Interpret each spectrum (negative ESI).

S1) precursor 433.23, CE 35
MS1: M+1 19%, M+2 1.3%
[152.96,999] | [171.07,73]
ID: A weak lead: LPA 18:2, C21H39O7P, [M-H]-. This scan alone may not settle the call. (p = 0.67). Retention 31.5 min.

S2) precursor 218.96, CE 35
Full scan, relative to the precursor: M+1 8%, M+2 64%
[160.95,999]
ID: Composition C8H5Cl2O3-; not identified further. This scan alone may not settle the call. Retention 31.5 min.

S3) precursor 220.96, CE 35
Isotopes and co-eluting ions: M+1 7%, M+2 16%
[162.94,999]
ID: Best ion formula, uncertain: C8H5Cl2O3-. What was isolated is the M+2 isotope of that ion. Retention 31.5 min.

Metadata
Listed for the study as a whole: Jatropha curcas, blank sample
Acquired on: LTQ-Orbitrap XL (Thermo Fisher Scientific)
Sample metadata: isolate: KDRI2022_SE15_JC0001; organism: Jatropha curcas; dev stage: stage 1 (female flower-buds); tissue: fruit
Project: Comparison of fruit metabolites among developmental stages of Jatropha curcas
